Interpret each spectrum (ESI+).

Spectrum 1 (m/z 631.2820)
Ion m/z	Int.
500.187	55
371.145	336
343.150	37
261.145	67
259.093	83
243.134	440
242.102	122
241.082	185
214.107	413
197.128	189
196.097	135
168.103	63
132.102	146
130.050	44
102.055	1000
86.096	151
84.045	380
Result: Ion C27H43N4O13+, likely [M+H]+ of C27H42N4O13; structure open. Class: Carboxylic acids and derivatives. Estimated probability 0.85. RT = 3.2 min.
Annotated peaks: m/z 84.045 C4H6NO+; m/z 86.096 C5H12N+; m/z 102.055 C4H8NO2+; m/z 130.050 C5H8NO3+; m/z 132.102 C6H14NO2+; m/z 168.103 C9H14NO2+; m/z 196.097 C10H14NO3+; m/z 197.128 C10H17N2O2+; m/z 214.107 C10H16NO4+; m/z 241.082 C10H13N2O5+; m/z 242.102 C11H16NO5+; m/z 243.134 C11H19N2O4+; m/z 259.093 C10H15N2O6+; m/z 261.145 C11H21N2O5+; m/z 371.145 C16H23N2O8+; m/z 500.187 C21H30N3O11+
Candidates for C27H42N4O13 [M+H]+, with the chance of each: 10% CC(C)CC(NC(=O)C(CCC(=O)O)NC(=O)C(CCC(=O)O)NC(=O)C(CC(C)C)NC(=O)C(=O)CCC(=O)O)C(=O)O (in silico); 3% CCC(C)C(NC(=O)C(CCC(=O)O)NC(=O)C(CCC(=O)O)NC(=O)C(CC(C)C)NC(=O)C(=O)CCC(=O)O)C(=O)O (in silico); 87% not listed

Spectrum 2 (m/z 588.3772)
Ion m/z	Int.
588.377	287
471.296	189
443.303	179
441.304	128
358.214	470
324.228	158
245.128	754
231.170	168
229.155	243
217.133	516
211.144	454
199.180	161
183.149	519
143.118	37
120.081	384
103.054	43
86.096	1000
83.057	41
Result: Tentatively CCC(C)C(NC(=O)C1CCCN1C(=O)C(N)Cc1ccccc1)C(=O)NC(CC(C)C)C(=O)NC(C(=O)O)C(C)C or a related isomer (C31H49N5O6, [M+H]+). Class: Polypeptides. Estimated probability 0.53. RT = 3.2 min.
Annotated peaks: m/z 86.096 C5H12N+; m/z 103.054 C8H7+; m/z 120.081 C8H10N+; m/z 183.149 C10H19N2O+; m/z 199.180 C11H23N2O+; m/z 211.144 C11H19N2O2+; m/z 217.133 C13H17N2O+; m/z 229.155 C11H21N2O3+; m/z 231.170 C11H23N2O3+; m/z 245.128 C14H17N2O2+; m/z 324.228 C17H30N3O3+; m/z 358.214 C20H28N3O3+; m/z 471.296 C26H39N4O4+; m/z 588.377 precursor
Candidates for C31H49N5O6 [M+H]+, with the chance of each: 30% CCC(C)C(NC(=O)C(NC(=O)C1CCCN1C(=O)C(N)Cc1ccccc1)C(C)CC)C(=O)NC(C(=O)O)C(C)C; 8% CCC(C)C(NC(=O)C1CCCN1C(=O)C(N)Cc1ccccc1)C(=O)NC(CC(C)C)C(=O)NC(C(=O)O)C(C)C; 62% not listed

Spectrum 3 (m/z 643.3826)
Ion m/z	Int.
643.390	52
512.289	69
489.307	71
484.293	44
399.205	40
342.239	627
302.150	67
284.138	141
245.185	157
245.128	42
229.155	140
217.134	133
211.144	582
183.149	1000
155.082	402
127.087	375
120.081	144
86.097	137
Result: Tentatively CCC(C)C(NC(=O)C1CCCN1C(=O)C(Cc1ccccc1)NC(=O)C1CCCN1C(=O)CN)C(=O)NC(CC(C)C)C(=O)O or a related isomer (C33H50N6O7, [M+H]+). Class: Polypeptides. Estimated probability 0.51. RT = 3.2 min.
Annotated peaks: m/z 86.097 C5H12N+; m/z 120.081 C8H10N+; m/z 127.087 C6H11N2O+; m/z 155.082 C7H11N2O2+; m/z 183.149 C10H19N2O+; m/z 211.144 C11H19N2O2+; m/z 217.134 C13H17N2O+; m/z 229.155 C11H21N2O3+; m/z 245.128 C14H17N2O2+; m/z 245.185 C12H25N2O3+; m/z 302.150 C16H20N3O3+; m/z 342.239 C17H32N3O4+; m/z 484.293 C26H38N5O4+; m/z 489.307 C26H41N4O5+
Candidates for C33H50N6O7 [M+H]+, with the chance of each: 9% CCC(C)C(NC(=O)C(NC(=O)C1CCCN1C(=O)C(Cc1ccccc1)NC(=O)C1CCCN1C(=O)CN)C(C)CC)C(=O)O; 3% CCC(C)C(NC(=O)C1CCCN1C(=O)C(Cc1ccccc1)NC(=O)C1CCCN1C(=O)CN)C(=O)NC(CC(C)C)C(=O)O; 88% not listed

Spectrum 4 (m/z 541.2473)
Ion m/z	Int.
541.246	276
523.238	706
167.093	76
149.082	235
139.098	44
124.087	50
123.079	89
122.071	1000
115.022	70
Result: Precursor loses H2O to 523.238. Low-mass fragments fit 149.082 C7H9N4+, 122.071 C6H8N3+. Tentative formulas, best first: C28H37N4O5S+, score 0.10. RT = 3.2 min

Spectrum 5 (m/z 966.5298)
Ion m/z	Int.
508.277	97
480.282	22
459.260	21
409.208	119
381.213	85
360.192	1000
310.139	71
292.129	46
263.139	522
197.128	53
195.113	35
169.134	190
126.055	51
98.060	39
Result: Ion C48H72N9O12+, likely [M+H]+ of C48H71N9O12; structure open. Estimated probability 0.73. RT = 3.2 min.
Annotated peaks: m/z 126.055 C6H8NO2+; m/z 169.134 C9H17N2O+; m/z 197.128 C10H17N2O2+; m/z 263.139 C14H19N2O3+; m/z 292.129 C14H18N3O4+; m/z 310.139 C14H20N3O5+

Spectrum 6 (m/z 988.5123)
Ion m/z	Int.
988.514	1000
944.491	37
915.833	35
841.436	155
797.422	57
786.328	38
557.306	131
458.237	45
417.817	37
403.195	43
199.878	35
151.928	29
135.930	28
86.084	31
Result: Ion C48H71N9NaO12+, likely [M+Na]+ of C48H71N9O12; structure open. Another ion of the same compound would help confirm this. Estimated probability 0.70. RT = 3.2 min.
Annotated peaks: m/z 786.328 C37H47N8NaO10+•; m/z 988.514 precursor

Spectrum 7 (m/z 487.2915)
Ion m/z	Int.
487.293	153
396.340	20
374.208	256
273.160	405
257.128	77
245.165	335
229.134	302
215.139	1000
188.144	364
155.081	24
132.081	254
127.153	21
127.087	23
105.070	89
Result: Ion C26H39N4O5+, likely [M+H]+ of C26H38N4O5; structure open. Estimated probability 0.78. RT = 3.3 min.
Annotated peaks: m/z 105.070 C8H9+; m/z 132.081 C9H10N+; m/z 188.144 C13H18N+; m/z 215.139 C10H19N2O3+; m/z 229.134 C14H17N2O+; m/z 245.165 C15H21N2O+; m/z 257.128 C15H17N2O2+; m/z 273.160 C16H21N2O2+; m/z 374.208 C20H28N3O4+; m/z 487.293 precursor

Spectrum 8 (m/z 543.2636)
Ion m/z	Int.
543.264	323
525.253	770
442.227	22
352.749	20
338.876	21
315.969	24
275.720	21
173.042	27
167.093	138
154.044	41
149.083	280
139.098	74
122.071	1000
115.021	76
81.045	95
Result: Precursor loses H2O to 525.253. Low-mass fragments fit 139.098 C6H11N4+, 122.071 C6H8N3+, 81.045 C4H5N2+. Tentative formulas, best first: C28H39N4O5S+, score 0.27. RT = 3.3 min

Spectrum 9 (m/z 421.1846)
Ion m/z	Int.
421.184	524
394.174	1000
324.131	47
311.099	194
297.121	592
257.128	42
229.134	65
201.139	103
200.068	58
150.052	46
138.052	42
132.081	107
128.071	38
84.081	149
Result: Tentative composition C21H26N4NaO4+. Estimated probability 0.63. RT = 3.3 min.
Annotated peaks: m/z 84.081 C5H10N+; m/z 132.081 C9H10N+; m/z 138.052 C5H9NNaO2+; m/z 150.052 C6H9NNaO2+; m/z 200.068 C10H11NNaO2+; m/z 201.139 C13H17N2+; m/z 229.134 C14H17N2O+; m/z 257.128 C15H17N2O2+; m/z 297.121 C15H18N2NaO3+; m/z 311.099 C15H16N2NaO4+; m/z 324.131 C16H19N3NaO3+ (loss of C5H7NO); m/z 394.174 C20H25N3NaO4+ (loss of HCN); m/z 421.184 precursor

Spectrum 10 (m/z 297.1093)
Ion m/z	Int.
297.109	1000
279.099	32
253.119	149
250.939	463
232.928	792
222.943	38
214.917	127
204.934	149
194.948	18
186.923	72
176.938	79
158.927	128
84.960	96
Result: Reads as inorganic or metal-containing ion. Estimated probability 0.80. RT = 3.4 min

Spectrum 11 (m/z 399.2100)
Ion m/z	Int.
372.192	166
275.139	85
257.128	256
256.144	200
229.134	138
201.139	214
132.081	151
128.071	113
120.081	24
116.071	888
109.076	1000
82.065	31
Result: Low-mass fragments fit 132.081 C9H10N+, 128.071 C6H10NO2+, 116.071 C5H10NO2+, 109.076 C6H9N2+. Tentative formulas, best first: C17H32N2NaO7+, score 0.15. RT = 3.4 min

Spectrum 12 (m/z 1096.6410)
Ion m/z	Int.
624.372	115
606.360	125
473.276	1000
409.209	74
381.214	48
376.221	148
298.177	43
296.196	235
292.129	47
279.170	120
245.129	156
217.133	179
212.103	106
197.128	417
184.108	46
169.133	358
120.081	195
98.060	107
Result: Tentative composition C54H86N11O13+. Estimated probability 0.57. RT = 3.4 min.
Annotated peaks: m/z 98.060 C5H8NO+; m/z 120.081 C8H10N+; m/z 169.133 C9H17N2O+; m/z 184.108 C8H14N3O2+; m/z 197.128 C10H17N2O2+; m/z 212.103 C9H14N3O3+; m/z 217.133 C13H17N2O+; m/z 245.129 C14H17N2O2+; m/z 279.170 C15H23N2O3+; m/z 292.129 C14H18N3O4+; m/z 376.221 C16H26N9O2+

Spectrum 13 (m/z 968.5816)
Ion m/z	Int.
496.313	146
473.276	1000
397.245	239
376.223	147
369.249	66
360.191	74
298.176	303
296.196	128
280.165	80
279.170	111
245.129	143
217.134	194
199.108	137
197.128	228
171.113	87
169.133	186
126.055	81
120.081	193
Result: Tentatively CC(C)CC(NC(=O)C(Cc1ccccc1)NC(=O)C1CCCN1C(=O)C1CCCN1C(=O)C(NC(=O)C(NC(=O)C(NC(=O)C1CCCN1C(=O)C(N)C(C)O)C(C)C)C(C)C)C(C)C)C(=O)O or a related isomer (C49H77N9O11, [M+H]+). Class: Polypeptides. Estimated probability 0.51. RT = 3.4 min.
Annotated peaks: m/z 120.081 C8H10N+; m/z 126.055 C6H8NO2+; m/z 169.133 C9H17N2O+; m/z 171.113 C8H15N2O2+; m/z 197.128 C10H17N2O2+; m/z 199.108 C9H15N2O3+; m/z 217.134 C13H17N2O+; m/z 245.129 C14H17N2O2+; m/z 279.170 C15H23N2O3+; m/z 280.165 C14H22N3O3+; m/z 296.196 C15H26N3O3+; m/z 298.176 C14H24N3O4+; m/z 360.191 C19H26N3O4+
Candidates for C49H77N9O11 [M+H]+, with the chance of each: 29% CC(C)CC(NC(=O)C(Cc1ccccc1)NC(=O)C1CCCN1C(=O)C1CCCN1C(=O)C(NC(=O)C(NC(=O)C(NC(=O)C1CCCN1C(=O)C(N)C(C)O)C(C)C)C(C)C)C(C)C)C(=O)O; 71% not listed

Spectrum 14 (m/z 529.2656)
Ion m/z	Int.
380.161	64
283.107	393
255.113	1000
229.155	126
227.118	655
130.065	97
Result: Ion C27H37N4O7+, likely [M+H]+ of C27H36N4O7; structure open. Another ion of the same compound would help confirm this. Estimated probability 0.80. RT = 3.4 min.
Annotated peaks: m/z 130.065 C9H8N+; m/z 227.118 C14H15N2O+; m/z 229.155 C11H21N2O3+; m/z 255.113 C15H15N2O2+; m/z 283.107 C16H15N2O3+; m/z 380.161 C21H22N3O4+

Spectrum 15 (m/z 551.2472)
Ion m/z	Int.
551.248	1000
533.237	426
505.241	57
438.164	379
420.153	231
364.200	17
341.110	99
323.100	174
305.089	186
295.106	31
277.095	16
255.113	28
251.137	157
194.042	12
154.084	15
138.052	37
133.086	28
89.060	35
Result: Ion C27H36N4NaO7+, likely [M+Na]+ of C27H36N4O7; structure open. Estimated probability 0.86. RT = 3.5 min.
Annotated peaks: m/z 138.052 C5H9NNaO2+; m/z 251.137 C11H20N2NaO3+; m/z 255.113 C15H15N2O2+; m/z 295.106 C15H16N2NaO3+; m/z 323.100 C16H16N2NaO4+; m/z 364.200 C20H27N3NaO2+; m/z 420.153 C21H23N3NaO5+; m/z 438.164 C21H25N3NaO6+; m/z 505.241 C26H34N4NaO5+ (loss of CH2O2); m/z 533.237 C27H34N4NaO6+ (loss of H2O); m/z 551.248 precursor

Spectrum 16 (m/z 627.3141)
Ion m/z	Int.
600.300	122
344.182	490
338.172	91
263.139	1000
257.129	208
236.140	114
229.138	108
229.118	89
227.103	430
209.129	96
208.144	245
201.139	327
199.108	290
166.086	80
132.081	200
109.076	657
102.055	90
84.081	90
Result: Low-mass fragments fit 132.081 C9H10N+, 109.076 C6H9N2+, 102.055 C4H8NO2+, 84.081 C5H10N+. RT = 3.5 min

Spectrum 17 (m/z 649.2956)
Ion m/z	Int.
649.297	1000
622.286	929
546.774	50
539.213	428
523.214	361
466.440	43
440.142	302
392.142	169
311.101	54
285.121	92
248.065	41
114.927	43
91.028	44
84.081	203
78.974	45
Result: Precursor loses HCN to 622.286. Low-mass fragments fit 84.081 C5H10N+. RT = 3.5 min

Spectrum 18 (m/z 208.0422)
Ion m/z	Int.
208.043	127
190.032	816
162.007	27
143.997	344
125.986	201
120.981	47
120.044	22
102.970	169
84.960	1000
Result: The ion is C10H10NO2S+. Possibly formed in the source. Much of the strong signal is not assigned to this ion. RT = 3.6 min

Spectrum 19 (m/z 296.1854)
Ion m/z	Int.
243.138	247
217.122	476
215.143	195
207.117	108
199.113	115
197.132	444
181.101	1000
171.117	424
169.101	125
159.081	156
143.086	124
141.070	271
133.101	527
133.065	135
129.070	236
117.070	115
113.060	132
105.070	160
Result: Ion C16H26NO4+, likely [M+NH4]+ of C16H22O4; structure open. Estimated probability 0.81. RT = 3.6 min.
Annotated peaks: m/z 105.070 C8H9+; m/z 113.060 C6H9O2+; m/z 117.070 C9H9+; m/z 129.070 C10H9+; m/z 133.065 C9H9O+; m/z 133.101 C10H13+; m/z 141.070 C11H9+; m/z 143.086 C11H11+; m/z 159.081 C11H11O+; m/z 169.101 C13H13+; m/z 171.117 C13H15+; m/z 181.101 C14H13+; m/z 197.132 C15H17+ (loss of CH9NO4); m/z 207.117 C16H15+ (loss of H11NO4); m/z 215.143 C15H19O+ (loss of CH7NO3); m/z 217.122 C14H17O2+ (loss of C2H9NO2); m/z 243.138 C16H19O2+ (loss of 2 H2O + NH3)

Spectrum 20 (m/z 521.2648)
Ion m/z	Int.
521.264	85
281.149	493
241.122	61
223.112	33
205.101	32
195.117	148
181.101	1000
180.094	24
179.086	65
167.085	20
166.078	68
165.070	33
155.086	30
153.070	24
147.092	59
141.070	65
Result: Tentative formulas, best first: C30H37N2O6+, score 0.57. Under C30H37N2O6+: fragments: 281.149 C14H21N2O4+, 241.122 C16H17O2+, 195.117 C15H15+, 181.101 C14H13+, 179.086 C14H11+, 147.092 C9H11N2+, 141.070 C11H9+. RT = 3.6 min

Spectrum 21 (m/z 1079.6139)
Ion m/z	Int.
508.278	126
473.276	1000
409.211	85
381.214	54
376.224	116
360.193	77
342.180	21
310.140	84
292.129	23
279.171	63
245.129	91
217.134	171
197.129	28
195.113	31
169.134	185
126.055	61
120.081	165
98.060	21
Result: Low-mass fragments fit 169.134 C9H17N2O+, 126.055 C6H8NO2+, 120.081 C8H10N+. RT = 3.6 min

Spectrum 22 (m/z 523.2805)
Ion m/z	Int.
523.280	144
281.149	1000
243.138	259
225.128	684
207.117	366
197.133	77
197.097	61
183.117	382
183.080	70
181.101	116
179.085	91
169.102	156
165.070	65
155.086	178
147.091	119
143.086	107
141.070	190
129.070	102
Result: Tentative formulas, best first: C30H39N2O6+, score 0.51. Under C30H39N2O6+: peaks explained: 281.149 C14H21N2O4+, 243.138 C16H19O2+, 225.128 C16H17O+, 207.117 C16H15+, 197.133 C15H17+, 197.097 C14H13O+, 183.117 C14H15+, 183.080 C13H11O+, 181.101 C14H13+, 179.085 C14H11+, 169.102 C13H13+, 165.070 C13H9+, 155.086 C12H11+, 147.091 C9H11N2+, 143.086 C11H11+, 141.070 C11H9+, 129.070 C10H9+. RT = 3.7 min

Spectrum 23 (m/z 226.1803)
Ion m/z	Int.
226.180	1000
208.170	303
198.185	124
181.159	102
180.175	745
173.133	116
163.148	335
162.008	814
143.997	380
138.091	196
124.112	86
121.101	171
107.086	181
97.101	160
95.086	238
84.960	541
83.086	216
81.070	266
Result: Tentative composition C13H24NO2+. Estimated probability 0.80. RT = 3.7 min.
Annotated peaks: m/z 81.070 C6H9+; m/z 83.086 C6H11+; m/z 95.086 C7H11+; m/z 97.101 C7H13+; m/z 107.086 C8H11+; m/z 121.101 C9H13+; m/z 124.112 C8H14N+; m/z 138.091 C8H12NO+ (loss of C5H12O); m/z 163.148 C12H19+ (loss of CH5NO2); m/z 173.133 C13H17+ (loss of 2 H2O + NH3); m/z 180.175 C12H22N+ (loss of CH2O2); m/z 181.159 C12H21O+ (loss of CH3NO); m/z 198.185 C12H24NO+ (loss of CO); m/z 208.170 C13H22NO+ (loss of H2O); m/z 226.180 precursor

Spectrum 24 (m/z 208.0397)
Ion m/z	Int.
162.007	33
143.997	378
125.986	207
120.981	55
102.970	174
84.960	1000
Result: Likely calcium adduct ion: CaC7H10N3O2+. Estimated probability 0.80. RT = 3.7 min

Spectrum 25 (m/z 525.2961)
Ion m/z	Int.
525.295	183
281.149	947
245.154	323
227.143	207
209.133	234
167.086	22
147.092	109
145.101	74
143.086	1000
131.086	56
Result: Tentative composition C30H41N2O6+. Estimated probability 0.65. RT = 3.7 min.
Annotated peaks: m/z 131.086 C10H11+; m/z 143.086 C11H11+; m/z 145.101 C11H13+; m/z 147.092 C9H11N2+; m/z 209.133 C16H17+; m/z 227.143 C16H19O+; m/z 245.154 C16H21O2+; m/z 281.149 C14H21N2O4+; m/z 525.295 precursor

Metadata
Listed for the study as a whole: Pseudomonas, Bacillus
Mass spectrometer: Q Exactive
Time: 96 hours
Medium: LB
Dataset: Pseud Bac timecourse
